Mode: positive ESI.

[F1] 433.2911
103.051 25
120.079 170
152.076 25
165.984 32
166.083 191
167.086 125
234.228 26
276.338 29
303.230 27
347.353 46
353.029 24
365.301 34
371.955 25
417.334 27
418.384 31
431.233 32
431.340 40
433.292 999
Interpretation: Formula: undetermined. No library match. Elutes at 7.5 min.

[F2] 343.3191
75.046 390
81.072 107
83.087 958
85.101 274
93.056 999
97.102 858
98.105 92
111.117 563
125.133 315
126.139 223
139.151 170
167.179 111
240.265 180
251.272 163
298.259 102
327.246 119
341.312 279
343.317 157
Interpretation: Tentatively the lipid MG O-18:1 (C21H42O3, [M+H]+). This scan alone may not settle the call. Elutes at 7.5 min.
Assigned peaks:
  343.317: C21H43O3+ (precursor)
  251.272: C18H35+ (loss of C3H8O3)
  167.179: C12H23+ (loss of C9H20O3)
  125.133: C9H17+
  111.117: C8H15+
  97.102: C7H13+
  93.056: C3H9O3+
  85.101: C6H13+
  75.046: C3H7O2+

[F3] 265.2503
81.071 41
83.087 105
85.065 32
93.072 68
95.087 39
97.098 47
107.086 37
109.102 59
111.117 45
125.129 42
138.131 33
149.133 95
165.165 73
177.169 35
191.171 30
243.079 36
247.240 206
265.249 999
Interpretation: The ion is C18H33O+. Elutes at 7.6 min.

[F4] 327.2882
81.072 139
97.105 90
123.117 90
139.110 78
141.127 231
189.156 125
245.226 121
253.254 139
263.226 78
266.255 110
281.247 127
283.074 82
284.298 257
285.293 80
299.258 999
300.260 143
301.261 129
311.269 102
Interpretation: Tentative composition C20H39O3+. Elutes at 7.6 min.
Assigned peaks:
  299.258: C18H35O3+ (loss of C2H4)
  281.247: C18H33O2+ (loss of C2H6O)
  253.254: C17H33O+ (loss of C3H6O2)
  245.226: C18H29+ (loss of C2H10O3)
  141.127: C9H17O+ (loss of C11H22O2)
  139.110: C9H15O+ (loss of C11H24O2)
  123.117: C9H15+

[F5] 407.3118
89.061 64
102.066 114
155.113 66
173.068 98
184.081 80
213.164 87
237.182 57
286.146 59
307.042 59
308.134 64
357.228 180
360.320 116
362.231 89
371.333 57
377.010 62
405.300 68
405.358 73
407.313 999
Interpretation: Tentative composition C23H44NaO4+. This ion alone may not settle the call. Elutes at 7.6 min.

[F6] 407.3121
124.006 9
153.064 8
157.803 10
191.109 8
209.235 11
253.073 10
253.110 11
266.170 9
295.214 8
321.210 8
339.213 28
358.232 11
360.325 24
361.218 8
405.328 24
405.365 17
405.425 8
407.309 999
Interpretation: Tentative composition C23H44NaO4+. This ion alone may not settle the call. Elutes at 7.6 min.

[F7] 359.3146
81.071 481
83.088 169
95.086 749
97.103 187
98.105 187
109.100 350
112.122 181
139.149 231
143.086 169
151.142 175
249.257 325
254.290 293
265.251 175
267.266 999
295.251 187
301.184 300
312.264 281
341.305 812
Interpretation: The ion is C21H43O4+. Elutes at 7.7 min.

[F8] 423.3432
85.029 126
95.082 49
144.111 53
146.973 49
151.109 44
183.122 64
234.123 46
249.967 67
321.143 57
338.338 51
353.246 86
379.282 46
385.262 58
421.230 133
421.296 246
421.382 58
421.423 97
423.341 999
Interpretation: Tentative composition C24H48NaO4+. This ion alone may not settle the call. Elutes at 7.7 min.

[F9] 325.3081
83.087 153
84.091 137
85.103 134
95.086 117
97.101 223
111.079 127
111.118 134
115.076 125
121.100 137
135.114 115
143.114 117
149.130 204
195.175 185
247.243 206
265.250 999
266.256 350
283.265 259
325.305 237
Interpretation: Ion C21H41O2+, likely [M+H]+ of C21H40O2; structure open. Likely class: Fatty Acyls. Elutes at 7.7 min.
Assigned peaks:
  283.265: C18H35O2+ (loss of C3H6)
  265.250: C18H33O+ (loss of C3H8O)
  247.243: C18H31+ (loss of C3H10O2)
  195.175: C13H23O+ (loss of C8H18O)
  121.100: C9H13+
  115.076: C6H11O2+
  111.118: C8H15+
  111.079: C7H11O+
  97.101: C7H13+
  95.086: C7H11+

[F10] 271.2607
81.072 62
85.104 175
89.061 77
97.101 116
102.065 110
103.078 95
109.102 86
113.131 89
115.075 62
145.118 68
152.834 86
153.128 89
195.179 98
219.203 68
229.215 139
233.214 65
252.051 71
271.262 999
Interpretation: Ion C17H35O2+, likely [M+H]+ of C17H34O2; structure open. Elutes at 7.7 min.

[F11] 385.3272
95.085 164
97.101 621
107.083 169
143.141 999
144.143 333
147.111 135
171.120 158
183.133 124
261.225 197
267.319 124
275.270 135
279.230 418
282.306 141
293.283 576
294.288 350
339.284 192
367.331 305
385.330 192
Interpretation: Tentative composition C23H45O4+. This scan alone may not settle the call. Elutes at 7.7 min.

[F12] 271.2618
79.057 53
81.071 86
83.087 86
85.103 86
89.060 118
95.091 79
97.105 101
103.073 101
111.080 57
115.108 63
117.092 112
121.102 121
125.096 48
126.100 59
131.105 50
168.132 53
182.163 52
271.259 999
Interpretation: Small ions: 89.060 C4H9O2+, 83.087 C6H11+. Commonly read as 89.060 (polyethylene glycol unit), though other structures fit. Formula: undetermined. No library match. Elutes at 7.8 min.

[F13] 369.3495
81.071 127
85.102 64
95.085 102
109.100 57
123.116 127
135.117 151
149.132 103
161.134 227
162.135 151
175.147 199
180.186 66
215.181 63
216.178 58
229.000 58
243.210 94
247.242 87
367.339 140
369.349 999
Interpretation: Tentative composition C27H45+. Elutes at 7.8 min.
Assigned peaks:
  369.349: C27H45+ (precursor)
  247.242: C18H31+ (loss of C9H14)
  243.210: C18H27+ (loss of C9H18)
  215.181: C16H23+ (loss of C11H22)
  175.147: C13H19+ (loss of C14H26)
  161.134: C12H17+
  149.132: C11H17+
  135.117: C10H15+
  123.116: C9H15+
  109.100: C8H13+
  95.085: C7H11+
  85.102: C6H13+
  81.071: C6H9+
Structure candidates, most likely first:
  Cholesterol, CC(C)CCCC(C)C1CCC2C3CC=C4CC(O)CCC4(C)C3CCC12C as [M+H-H2O]+ (7%)
  CC(C)CCCC(C)C1CCC2C3C=CC4=CCCCC4(C)C3CCC12C as [M+H]+ (5%)
  none of these (88%)

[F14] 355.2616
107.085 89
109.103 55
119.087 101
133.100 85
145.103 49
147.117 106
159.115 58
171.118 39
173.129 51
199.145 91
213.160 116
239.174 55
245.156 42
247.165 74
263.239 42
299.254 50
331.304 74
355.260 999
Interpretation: The ion is C24H35O2+. Likely class: Steroids and steroid derivatives. Elutes at 7.8 min.
Assigned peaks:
  355.260: C24H35O2+ (precursor)
  263.239: C18H31O+ (loss of C6H4O)
  245.156: C16H21O2+ (loss of C8H14)
  199.145: C15H19+ (loss of C9H16O2)
  171.118: C13H15+ (loss of C11H20O2)
  159.115: C12H15+ (loss of C12H20O2)
  147.117: C11H15+
  133.100: C10H13+
  109.103: C8H13+
  107.085: C8H11+

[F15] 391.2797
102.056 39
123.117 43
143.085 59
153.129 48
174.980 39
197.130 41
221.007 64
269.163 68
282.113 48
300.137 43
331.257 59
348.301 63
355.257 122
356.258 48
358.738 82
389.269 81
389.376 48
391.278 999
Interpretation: Neutral losses: 2 H2O to 355.257, C2H4O2 to 331.257. Small ions: 153.129 C10H17O+, 102.056 C4H8NO2+. Formula: undetermined. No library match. Elutes at 7.9 min.

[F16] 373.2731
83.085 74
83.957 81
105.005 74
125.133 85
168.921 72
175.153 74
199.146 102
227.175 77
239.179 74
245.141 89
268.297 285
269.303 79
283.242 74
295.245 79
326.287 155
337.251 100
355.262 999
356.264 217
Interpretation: Tentative composition C24H37O3+. Elutes at 7.9 min.
Assigned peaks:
  355.262: C24H35O2+ (loss of H2O)
  337.251: C24H33O+ (loss of 2 H2O)
  283.242: C21H31+ (loss of C3H6O3)
  239.179: C18H23+ (loss of C6H14O3)
  199.146: C15H19+ (loss of C9H18O3)
  125.133: C9H17+
  83.085: C6H11+

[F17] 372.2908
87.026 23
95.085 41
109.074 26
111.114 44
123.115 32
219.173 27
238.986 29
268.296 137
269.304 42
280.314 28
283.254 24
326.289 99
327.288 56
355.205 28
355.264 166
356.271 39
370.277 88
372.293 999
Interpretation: [M+H]+ of C21H41NO2S; a weak lead is 2-(octadec-9-enylamino)-3-sulfanylpropanoic acid, CCCCCCCCC=CCCCCCCCCNC(CS)C(=O)O or something close to it. This scan alone may not settle the call. Elutes at 7.9 min.
Assigned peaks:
  372.293: C21H42NO2S+ (precursor)
  355.264: C21H39O2S+ (loss of NH3)
  326.289: C20H40NS+ (loss of CH2O2)
  268.296: C18H38N+ (loss of C3H4O2S)
  123.115: C9H15+
  95.085: C7H11+
  87.026: C4H7S+
Structure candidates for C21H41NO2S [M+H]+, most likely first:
  2-(octadec-9-enylamino)-3-sulfanylpropanoic acid, CCCCCCCCC=CCCCCCCCCNC(CS)C(=O)O (59%)
  none of these (41%)

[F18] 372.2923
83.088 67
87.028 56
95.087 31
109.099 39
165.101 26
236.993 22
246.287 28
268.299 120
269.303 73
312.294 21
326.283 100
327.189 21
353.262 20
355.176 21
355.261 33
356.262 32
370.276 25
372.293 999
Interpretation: Tentative composition C21H42NO2S+. This scan alone may not settle the call. Elutes at 7.9 min.

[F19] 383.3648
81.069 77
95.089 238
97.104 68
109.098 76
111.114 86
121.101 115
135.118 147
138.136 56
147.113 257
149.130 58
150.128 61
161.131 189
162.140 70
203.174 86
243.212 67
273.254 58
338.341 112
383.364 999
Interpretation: Tentative composition C28H47+. Elutes at 7.9 min.

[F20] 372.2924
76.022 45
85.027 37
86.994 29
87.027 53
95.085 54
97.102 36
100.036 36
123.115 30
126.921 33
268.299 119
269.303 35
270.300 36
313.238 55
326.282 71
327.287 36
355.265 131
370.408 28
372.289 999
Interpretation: Tentative composition C21H42NO2S+. This scan alone may not settle the call. Elutes at 7.9 min.

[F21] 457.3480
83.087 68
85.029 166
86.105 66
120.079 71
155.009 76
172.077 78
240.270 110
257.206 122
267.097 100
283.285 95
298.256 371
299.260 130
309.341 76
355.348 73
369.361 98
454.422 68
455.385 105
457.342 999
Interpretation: Small ions: 85.029 C4H5O2+. Formula: undetermined. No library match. Elutes at 8.0 min.

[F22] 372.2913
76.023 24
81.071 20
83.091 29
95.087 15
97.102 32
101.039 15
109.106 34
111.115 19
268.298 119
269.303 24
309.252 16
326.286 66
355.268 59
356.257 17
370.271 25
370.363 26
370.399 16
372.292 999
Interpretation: [M+H]+ of C21H41NO2S; a weak lead is 2-(octadec-9-enylamino)-3-sulfanylpropanoic acid, CCCCCCCCC=CCCCCCCCCNC(CS)C(=O)O or something close to it. This scan alone may not settle the call. Elutes at 8.0 min.
Assigned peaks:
  372.292: C21H42NO2S+ (precursor)
  356.257: C20H38NO2S+ (loss of CH4)
  355.268: C21H39O2S+ (loss of NH3)
  326.286: C20H40NS+ (loss of CH2O2)
  268.298: C18H38N+ (loss of C3H4O2S)
  111.115: C8H15+
  101.039: C8H5+
  97.102: C7H13+
  95.087: C7H11+
  81.071: C6H9+
  76.023: C2H6NS+
Structure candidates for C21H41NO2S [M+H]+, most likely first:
  2-(octadec-9-enylamino)-3-sulfanylpropanoic acid, CCCCCCCCC=CCCCCCCCCNC(CS)C(=O)O (63%)
  none of these (37%)

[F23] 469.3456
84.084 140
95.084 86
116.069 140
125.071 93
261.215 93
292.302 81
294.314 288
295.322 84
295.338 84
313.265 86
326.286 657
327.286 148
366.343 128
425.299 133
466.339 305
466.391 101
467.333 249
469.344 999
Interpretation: Small ions: 116.069 C5H10NO2+. Formula: undetermined. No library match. Elutes at 8.0 min.

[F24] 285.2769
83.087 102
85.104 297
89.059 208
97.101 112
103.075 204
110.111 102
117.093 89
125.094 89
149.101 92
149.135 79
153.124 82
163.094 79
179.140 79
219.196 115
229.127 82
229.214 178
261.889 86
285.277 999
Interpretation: The ion is C18H37O2+. Elutes at 8.0 min.

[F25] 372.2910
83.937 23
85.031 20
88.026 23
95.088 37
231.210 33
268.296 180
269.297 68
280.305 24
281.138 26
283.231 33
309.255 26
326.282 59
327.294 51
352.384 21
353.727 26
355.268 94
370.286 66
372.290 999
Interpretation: Tentative composition C21H42NO2S+. This scan alone may not settle the call. Elutes at 8.0 min.

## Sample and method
Organism or sample type: Homo sapiens
MS platform: impact
Preparation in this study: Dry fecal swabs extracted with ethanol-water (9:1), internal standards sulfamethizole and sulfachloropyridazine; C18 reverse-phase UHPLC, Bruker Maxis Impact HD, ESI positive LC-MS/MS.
Extract: ethanol-water (9:1)
Time: day 12
Clinical group: healthy
Method: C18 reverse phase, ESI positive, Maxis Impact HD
Material: feces
Title: Malawi Legume Study
Keywords: Stool, metabolomics
